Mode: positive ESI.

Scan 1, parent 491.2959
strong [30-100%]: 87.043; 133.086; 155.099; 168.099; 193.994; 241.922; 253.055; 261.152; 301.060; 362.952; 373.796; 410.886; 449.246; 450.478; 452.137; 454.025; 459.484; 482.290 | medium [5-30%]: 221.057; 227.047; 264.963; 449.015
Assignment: Losses from the precursor: C3H6 to 449.246. Small ions: 87.043 C4H7O2+. RT 233 s.

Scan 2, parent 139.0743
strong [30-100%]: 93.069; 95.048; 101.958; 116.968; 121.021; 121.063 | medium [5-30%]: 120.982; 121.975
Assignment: Losses from the precursor: H2O to 121.063, CH2O2 to 93.069. RT 234 s.

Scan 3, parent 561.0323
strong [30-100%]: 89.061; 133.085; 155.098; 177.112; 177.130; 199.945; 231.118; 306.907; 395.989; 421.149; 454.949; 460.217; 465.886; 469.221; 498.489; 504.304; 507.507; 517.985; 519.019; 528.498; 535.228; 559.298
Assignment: Losses from the precursor: C2H2O to 519.019. Small ions: 89.061 C4H9O2+. RT 238 s.

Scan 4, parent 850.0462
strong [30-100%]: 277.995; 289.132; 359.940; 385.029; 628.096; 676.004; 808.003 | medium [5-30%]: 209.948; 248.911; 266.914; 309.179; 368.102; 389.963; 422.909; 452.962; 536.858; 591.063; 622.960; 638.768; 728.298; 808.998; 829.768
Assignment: Losses from the precursor: C3H6 to 808.003. RT 256 s.

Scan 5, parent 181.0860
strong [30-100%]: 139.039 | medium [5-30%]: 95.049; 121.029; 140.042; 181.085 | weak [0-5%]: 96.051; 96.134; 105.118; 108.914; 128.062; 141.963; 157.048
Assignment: Likely Propylparaben, CCCOC(=O)c1ccc(O)cc1 (C10H12O3, [M+H]+). RT 261 s.
Candidates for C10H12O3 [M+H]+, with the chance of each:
- Propylparaben, CCCOC(=O)c1ccc(O)cc1, p=0.75
- Isopropylparaben, CC(C)OC(=O)c1ccc(O)cc1, p=0.05
- other, p=0.20
Fragment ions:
- 181.085 = precursor
- 139.039 = C7H7O3+
- 121.029 = C7H5O2+
- 95.049 = C6H7O+

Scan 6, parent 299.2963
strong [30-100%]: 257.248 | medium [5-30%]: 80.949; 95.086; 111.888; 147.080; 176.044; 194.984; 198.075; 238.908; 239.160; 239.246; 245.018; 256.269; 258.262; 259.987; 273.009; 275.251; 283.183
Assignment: Ion formula probably C19H39O2+. Some main peaks are unassigned, so the spectrum may be mixed. RT 269 s.

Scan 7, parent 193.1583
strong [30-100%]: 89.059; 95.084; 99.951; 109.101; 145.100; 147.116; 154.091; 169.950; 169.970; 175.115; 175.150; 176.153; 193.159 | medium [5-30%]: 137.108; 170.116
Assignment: Ion formula probably C13H21O+. RT 270 s.

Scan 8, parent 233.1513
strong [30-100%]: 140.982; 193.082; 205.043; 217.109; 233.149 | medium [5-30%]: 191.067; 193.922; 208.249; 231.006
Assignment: Ion formula probably C13H22NaO2+. Another ion of the same compound would help confirm this. RT 270 s.

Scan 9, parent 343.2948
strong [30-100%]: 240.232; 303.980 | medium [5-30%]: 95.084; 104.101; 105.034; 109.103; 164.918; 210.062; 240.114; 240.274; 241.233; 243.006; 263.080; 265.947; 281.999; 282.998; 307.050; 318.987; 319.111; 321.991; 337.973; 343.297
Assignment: Ion formula probably C19H39N2O3+. Some main peaks are unassigned, so the spectrum may be mixed. RT 287 s.

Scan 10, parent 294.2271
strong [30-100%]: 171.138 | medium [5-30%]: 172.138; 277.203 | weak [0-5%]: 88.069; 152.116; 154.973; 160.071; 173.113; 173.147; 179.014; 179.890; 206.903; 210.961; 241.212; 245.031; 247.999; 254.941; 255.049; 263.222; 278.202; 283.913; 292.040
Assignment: Composition C14H32NO5+; not identified further. Some main peaks are unassigned, so the spectrum may be mixed. RT 298 s.

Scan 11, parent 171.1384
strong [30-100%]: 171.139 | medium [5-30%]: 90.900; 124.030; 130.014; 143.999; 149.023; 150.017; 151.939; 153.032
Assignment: Ion formula probably C10H19O2+. RT 299 s.

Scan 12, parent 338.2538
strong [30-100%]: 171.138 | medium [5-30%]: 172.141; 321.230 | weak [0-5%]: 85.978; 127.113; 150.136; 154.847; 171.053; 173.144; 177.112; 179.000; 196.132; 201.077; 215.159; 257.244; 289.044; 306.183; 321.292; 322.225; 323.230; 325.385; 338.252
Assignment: Formula candidates: C16H36NO6+ (47% of fragment height). Top candidate: [M+NH4]+ of C16H32O6. Assuming C16H36NO6+: fragment formulas: 322.225 C15H32NO6+, 321.230 C16H33O6+, 171.138 C10H19O2+. RT 302 s.

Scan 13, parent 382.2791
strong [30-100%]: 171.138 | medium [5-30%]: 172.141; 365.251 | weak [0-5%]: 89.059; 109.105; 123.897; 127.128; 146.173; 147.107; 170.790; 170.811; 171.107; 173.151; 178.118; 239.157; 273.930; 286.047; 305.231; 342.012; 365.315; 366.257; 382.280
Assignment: Formula candidates: C18H40NO7+ (43% of fragment height); C22H40NO2S+ (51% of fragment height). Top candidate: [M+NH4]+ of C18H36O7. Assuming C18H40NO7+: main product ions: 365.251 C18H37O7+, 171.138 C10H19O2+. Losses from the precursor: NH3 to 365.251. RT 303 s.

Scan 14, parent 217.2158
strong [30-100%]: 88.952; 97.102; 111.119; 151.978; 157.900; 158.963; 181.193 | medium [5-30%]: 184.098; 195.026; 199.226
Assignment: Losses from the precursor: 2 H2O to 181.193. RT 304 s.

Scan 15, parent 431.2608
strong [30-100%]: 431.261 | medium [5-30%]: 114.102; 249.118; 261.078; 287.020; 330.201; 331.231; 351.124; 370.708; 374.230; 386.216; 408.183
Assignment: Composition C20H40NaO8+; not identified further. Another ion of the same compound would help confirm this. RT 307 s.

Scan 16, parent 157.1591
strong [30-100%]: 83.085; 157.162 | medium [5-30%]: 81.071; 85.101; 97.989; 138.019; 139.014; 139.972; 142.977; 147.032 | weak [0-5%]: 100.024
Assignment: Formula candidates: C10H21O+ (38% of fragment height). Small ions: 85.101 C6H13+, 83.085 C6H11+. RT 315 s.

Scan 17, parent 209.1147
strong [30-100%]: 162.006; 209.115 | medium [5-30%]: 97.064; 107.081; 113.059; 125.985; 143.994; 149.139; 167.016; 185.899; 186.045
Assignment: Ion formula probably C10H18NaO3+. Another ion of the same compound would help confirm this. RT 320 s.

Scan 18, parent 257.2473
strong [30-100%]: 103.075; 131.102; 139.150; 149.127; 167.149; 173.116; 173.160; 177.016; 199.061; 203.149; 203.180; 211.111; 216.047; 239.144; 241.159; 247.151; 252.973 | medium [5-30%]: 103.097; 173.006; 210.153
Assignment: No annotation. RT 322 s.

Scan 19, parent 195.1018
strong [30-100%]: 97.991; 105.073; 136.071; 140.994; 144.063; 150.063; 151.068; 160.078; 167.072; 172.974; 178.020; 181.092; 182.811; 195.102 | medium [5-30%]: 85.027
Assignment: Composition C11H15O3+; not identified further. A better scan would help confirm this. Some main peaks are unassigned, so the spectrum may be mixed. RT 325 s.

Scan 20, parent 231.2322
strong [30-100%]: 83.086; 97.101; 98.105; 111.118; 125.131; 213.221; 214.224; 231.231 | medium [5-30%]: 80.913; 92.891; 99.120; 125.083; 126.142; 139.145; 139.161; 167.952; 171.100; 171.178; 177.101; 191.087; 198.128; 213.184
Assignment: Ion formula probably C14H31O2+. RT 327 s.

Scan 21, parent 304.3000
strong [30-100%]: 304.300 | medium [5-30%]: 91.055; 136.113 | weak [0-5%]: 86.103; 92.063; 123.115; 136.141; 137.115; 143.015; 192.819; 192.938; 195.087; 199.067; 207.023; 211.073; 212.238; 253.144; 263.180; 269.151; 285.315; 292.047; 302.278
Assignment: Ion formula probably C21H38N+. RT 345 s.
Fragment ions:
- 304.300 = precursor
- 212.238 = C14H30N+
- 136.113 = C9H14N+
- 91.055 = C7H7+

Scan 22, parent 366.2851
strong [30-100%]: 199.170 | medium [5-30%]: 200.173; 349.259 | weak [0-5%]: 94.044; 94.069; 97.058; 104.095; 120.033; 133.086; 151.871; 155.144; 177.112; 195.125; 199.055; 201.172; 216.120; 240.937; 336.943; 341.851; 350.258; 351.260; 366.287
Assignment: Tentatively 2-[2-[2-(2-hydroxyethoxy)ethoxy]ethoxy]ethyl decanoate, CCCCCCCCCC(=O)OCCOCCOCCOCCO or a related isomer (C18H36O6, [M+NH4]+). Class: Fatty Acyls. RT 348 s.
Candidates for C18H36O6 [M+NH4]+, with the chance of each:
- 2-[2-[2-(2-hydroxyethoxy)ethoxy]ethoxy]ethyl decanoate, CCCCCCCCCC(=O)OCCOCCOCCOCCO, p=0.43
- other, p=0.57
Fragment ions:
- 366.287 = precursor
- 349.259 = C18H37O6+
- 199.170 = C12H23O2+

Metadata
Species named by the depositors: Homo sapiens
Acquired on: maXis
Material: personal beauty product
Method: UPLC-Q-TOF maXis positive mode
Title: Personal Beauty products used during T0 and T7-T9
MassIVE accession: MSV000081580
